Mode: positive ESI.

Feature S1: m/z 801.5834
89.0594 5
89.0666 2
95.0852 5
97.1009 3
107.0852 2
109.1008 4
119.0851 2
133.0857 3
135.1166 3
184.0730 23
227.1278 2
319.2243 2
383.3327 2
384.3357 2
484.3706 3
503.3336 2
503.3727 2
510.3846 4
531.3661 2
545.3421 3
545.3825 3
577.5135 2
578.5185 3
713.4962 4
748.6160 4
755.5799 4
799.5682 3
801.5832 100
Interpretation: Neutral losses: CH2O2 to 755.5799. Small ions: 135.1166 C10H15+, 119.0851 C9H11+, 109.1008 C8H13+, 107.0852 C8H11+, 97.1009 C7H13+, 95.0852 C7H11+, 89.0594 C4H9O2+. Possible markers: 89.0594 (polyethylene glycol unit). No confident formula. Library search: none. Eluted at 7.1 min. CE 35.

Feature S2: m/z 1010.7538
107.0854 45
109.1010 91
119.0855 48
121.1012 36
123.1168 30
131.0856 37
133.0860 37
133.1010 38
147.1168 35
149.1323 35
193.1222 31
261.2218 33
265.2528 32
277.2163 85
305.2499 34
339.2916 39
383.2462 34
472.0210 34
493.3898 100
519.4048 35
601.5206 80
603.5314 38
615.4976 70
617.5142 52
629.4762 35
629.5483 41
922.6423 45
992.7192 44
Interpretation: Small ions: 149.1323 C11H17+, 147.1168 C11H15+, 131.0856 C10H11+, 123.1168 C9H15+, 119.0855 C9H11+, 109.1010 C8H13+, 107.0854 C8H11+. No confident formula. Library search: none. The spectrum may be mixed. Eluted at 7.2 min. CE 35.

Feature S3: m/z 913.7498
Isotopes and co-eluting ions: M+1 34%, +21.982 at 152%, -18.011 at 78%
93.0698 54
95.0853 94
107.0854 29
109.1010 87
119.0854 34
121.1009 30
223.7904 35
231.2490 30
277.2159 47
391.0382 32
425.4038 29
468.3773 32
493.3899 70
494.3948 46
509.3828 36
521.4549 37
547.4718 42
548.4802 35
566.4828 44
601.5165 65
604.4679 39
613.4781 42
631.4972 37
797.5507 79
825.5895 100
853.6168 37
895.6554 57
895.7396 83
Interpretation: Neutral losses: H2O to 895.7396. Small ions: 119.0854 C9H11+, 109.1010 C8H13+, 107.0854 C8H11+, 95.0853 C7H11+, 93.0698 C7H9+. No confident formula. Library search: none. Eluted at 6.8 min. CE 35.

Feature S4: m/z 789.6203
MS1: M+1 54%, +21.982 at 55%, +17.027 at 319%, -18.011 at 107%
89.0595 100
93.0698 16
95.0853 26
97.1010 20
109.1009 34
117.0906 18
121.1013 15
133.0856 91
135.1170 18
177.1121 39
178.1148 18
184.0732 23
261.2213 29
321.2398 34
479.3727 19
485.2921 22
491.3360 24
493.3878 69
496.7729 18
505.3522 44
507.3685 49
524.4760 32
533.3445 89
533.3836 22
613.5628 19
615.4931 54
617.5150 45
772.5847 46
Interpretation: Ion formula probably C44H87NO8P+. What was isolated is the M+1 isotope of that ion. Eluted at 7.1 min. CE 35.

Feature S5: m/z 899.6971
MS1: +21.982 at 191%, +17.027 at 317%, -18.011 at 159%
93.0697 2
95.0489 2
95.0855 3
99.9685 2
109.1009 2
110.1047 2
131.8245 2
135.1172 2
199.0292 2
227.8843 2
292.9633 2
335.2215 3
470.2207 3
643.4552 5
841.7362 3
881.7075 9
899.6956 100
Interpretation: Ion formula probably C55H95O9+. Another ion of the same compound would help confirm this. Eluted at 6.8 min. CE 35.

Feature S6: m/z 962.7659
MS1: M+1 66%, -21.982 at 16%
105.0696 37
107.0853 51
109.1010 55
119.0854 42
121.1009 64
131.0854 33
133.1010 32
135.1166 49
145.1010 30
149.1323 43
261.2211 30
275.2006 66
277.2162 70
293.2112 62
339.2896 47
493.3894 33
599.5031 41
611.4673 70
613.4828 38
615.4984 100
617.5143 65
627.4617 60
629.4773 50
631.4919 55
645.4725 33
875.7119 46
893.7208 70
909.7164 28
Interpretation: Small ions: 149.1323 C11H17+, 145.1010 C11H13+, 135.1166 C10H15+, 131.0854 C10H11+, 119.0854 C9H11+, 109.1010 C8H13+, 107.0853 C8H11+, 105.0696 C8H9+. No confident formula. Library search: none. Eluted at 7.2 min. CE 35.

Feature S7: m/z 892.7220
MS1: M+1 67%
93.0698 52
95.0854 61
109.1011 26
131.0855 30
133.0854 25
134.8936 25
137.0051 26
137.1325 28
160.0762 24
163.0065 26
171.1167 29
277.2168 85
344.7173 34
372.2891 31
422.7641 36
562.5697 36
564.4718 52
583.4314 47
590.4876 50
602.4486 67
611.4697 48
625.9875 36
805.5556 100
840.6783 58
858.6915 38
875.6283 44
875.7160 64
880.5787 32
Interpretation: Small ions: 171.1167 C13H15+, 137.1325 C10H17+, 131.0855 C10H11+, 109.1011 C8H13+, 95.0854 C7H11+, 93.0698 C7H9+. No confident formula. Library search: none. Eluted at 6.7 min. CE 35.

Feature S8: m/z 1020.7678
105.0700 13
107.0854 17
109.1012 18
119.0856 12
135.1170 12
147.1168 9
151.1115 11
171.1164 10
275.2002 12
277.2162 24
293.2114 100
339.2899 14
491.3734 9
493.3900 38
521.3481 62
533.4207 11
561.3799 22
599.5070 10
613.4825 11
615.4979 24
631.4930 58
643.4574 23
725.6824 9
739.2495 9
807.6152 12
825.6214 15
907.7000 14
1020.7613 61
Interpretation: Small ions: 171.1164 C13H15+, 147.1168 C11H15+, 135.1170 C10H15+, 119.0856 C9H11+, 109.1012 C8H13+, 107.0854 C8H11+, 105.0700 C8H9+. No confident formula. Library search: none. Eluted at 6.7 min. CE 35.

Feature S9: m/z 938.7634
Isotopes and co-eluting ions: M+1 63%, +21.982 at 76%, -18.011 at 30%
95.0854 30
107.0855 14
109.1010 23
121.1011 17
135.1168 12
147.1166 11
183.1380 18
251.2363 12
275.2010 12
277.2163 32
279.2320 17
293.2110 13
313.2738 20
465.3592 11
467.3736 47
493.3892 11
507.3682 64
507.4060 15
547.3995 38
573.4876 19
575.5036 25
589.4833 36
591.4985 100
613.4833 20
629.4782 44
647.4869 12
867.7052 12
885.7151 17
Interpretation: Small ions: 147.1166 C11H15+, 135.1168 C10H15+, 109.1010 C8H13+, 107.0855 C8H11+, 95.0854 C7H11+. No confident formula. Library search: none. Eluted at 6.9 min. CE 35.

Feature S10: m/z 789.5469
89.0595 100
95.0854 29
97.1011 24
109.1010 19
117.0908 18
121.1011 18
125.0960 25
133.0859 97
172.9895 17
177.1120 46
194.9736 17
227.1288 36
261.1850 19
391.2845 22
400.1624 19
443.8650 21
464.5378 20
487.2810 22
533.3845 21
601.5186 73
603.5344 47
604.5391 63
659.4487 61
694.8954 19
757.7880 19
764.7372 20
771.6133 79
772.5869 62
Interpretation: Small ions: 125.0960 C8H13O+, 109.1010 C8H13+, 97.1011 C7H13+, 95.0854 C7H11+, 89.0595 C4H9O2+. Possible markers: 89.0595 (polyethylene glycol unit). No confident formula. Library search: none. Eluted at 6.7 min. CE 35.

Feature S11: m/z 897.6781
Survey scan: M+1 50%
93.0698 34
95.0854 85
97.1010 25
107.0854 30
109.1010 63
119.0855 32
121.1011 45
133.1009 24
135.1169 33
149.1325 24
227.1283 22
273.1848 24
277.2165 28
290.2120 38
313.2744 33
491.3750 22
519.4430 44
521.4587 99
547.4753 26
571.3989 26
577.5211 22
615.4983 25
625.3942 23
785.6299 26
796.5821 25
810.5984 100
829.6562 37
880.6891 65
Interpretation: Small ions: 149.1325 C11H17+, 135.1169 C10H15+, 119.0855 C9H11+, 109.1010 C8H13+, 107.0854 C8H11+, 97.1010 C7H13+, 95.0854 C7H11+, 93.0698 C7H9+. No confident formula. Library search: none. Eluted at 7.1 min. CE 35.

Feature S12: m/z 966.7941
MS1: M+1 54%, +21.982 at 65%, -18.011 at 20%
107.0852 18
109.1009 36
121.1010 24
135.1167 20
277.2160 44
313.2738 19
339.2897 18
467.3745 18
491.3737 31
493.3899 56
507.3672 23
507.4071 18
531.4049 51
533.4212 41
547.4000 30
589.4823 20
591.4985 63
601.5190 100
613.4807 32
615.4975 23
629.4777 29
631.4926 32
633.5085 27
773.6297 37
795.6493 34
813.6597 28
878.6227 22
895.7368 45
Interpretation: Small ions: 135.1167 C10H15+, 109.1009 C8H13+, 107.0852 C8H11+. No confident formula. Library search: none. Eluted at 6.8 min. CE 35.

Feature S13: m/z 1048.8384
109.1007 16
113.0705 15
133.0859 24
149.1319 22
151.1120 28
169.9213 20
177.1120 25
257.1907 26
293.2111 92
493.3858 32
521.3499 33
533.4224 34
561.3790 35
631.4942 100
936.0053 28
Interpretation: Small ions: 151.1120 C10H15O+, 149.1319 C11H17+, 113.0705 C5H9N2O+, 109.1007 C8H13+. No confident formula. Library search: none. Eluted at 6.7 min. CE 35.

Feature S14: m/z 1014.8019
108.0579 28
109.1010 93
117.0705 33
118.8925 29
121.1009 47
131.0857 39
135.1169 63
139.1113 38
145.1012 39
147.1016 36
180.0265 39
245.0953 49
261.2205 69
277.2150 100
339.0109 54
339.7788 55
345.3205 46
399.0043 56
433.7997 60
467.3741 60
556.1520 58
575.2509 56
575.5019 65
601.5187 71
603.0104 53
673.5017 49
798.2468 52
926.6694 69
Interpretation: Small ions: 147.1016 C7H15O3+, 145.1012 C11H13+, 135.1169 C10H15+, 131.0857 C10H11+, 117.0705 C9H9+, 109.1010 C8H13+. No confident formula. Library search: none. Eluted at 7.0 min. CE 35.

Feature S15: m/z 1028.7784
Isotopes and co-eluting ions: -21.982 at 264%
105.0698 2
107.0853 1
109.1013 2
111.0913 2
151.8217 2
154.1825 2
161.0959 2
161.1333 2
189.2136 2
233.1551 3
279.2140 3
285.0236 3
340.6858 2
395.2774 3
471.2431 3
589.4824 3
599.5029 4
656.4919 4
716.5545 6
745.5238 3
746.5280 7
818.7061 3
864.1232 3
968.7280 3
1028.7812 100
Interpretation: Small ions: 111.0913 C6H11N2+, 109.1013 C8H13+, 107.0853 C8H11+, 105.0698 C8H9+. No confident formula. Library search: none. Eluted at 6.8 min. CE 35.

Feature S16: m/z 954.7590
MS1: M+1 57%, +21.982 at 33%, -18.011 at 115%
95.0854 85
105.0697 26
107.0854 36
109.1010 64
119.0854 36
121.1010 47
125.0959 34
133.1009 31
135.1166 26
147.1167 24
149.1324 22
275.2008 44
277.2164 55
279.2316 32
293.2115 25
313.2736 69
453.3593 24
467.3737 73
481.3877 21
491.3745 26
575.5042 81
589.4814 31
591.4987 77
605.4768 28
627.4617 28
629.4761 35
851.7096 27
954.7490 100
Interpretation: Small ions: 149.1324 C11H17+, 147.1167 C11H15+, 135.1166 C10H15+, 119.0854 C9H11+, 109.1010 C8H13+, 107.0854 C8H11+, 105.0697 C8H9+, 95.0854 C7H11+. No confident formula. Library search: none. Eluted at 6.9 min. CE 35.

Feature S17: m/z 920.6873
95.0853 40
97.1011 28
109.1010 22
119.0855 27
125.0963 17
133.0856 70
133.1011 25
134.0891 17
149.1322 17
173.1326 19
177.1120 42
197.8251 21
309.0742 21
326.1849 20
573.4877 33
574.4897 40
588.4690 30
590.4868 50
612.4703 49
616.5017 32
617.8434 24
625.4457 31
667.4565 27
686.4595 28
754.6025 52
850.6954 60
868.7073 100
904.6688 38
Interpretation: Small ions: 173.1326 C13H17+, 149.1322 C11H17+, 125.0963 C8H13O+, 119.0855 C9H11+, 109.1010 C8H13+, 97.1011 C7H13+, 95.0853 C7H11+. No confident formula. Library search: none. The spectrum may be mixed. Eluted at 6.7 min. CE 35.

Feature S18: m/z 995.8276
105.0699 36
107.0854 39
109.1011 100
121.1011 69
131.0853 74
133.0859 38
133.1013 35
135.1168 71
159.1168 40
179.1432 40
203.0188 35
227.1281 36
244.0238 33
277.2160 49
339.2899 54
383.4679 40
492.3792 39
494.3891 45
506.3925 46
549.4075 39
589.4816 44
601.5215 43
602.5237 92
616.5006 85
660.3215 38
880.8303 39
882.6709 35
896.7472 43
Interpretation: Small ions: 159.1168 C12H15+, 135.1168 C10H15+, 131.0853 C10H11+, 109.1011 C8H13+, 107.0854 C8H11+, 105.0699 C8H9+. No confident formula. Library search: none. The spectrum may be mixed. Eluted at 7.0 min. CE 35.

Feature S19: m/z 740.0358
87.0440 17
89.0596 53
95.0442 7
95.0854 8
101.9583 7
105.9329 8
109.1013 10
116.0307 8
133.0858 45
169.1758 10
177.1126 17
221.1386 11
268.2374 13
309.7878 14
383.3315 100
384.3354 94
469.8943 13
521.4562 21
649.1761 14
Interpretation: Small ions: 109.1013 C8H13+, 95.0854 C7H11+, 89.0596 C4H9O2+, 87.0440 C4H7O2+. Possible markers: 89.0596 (polyethylene glycol unit). No confident formula. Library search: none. Eluted at 6.7 min. CE 35.

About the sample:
Organism or sample type: Homo sapiens
Mass spectrometer: Obitrap ID-X Tribrid
Time: 2-10 days (fresh, pre-placement)
Decomposition stage: Fresh
Material: tibial bone
Method: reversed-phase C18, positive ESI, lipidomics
Clinical group: deceased body donor
Dataset: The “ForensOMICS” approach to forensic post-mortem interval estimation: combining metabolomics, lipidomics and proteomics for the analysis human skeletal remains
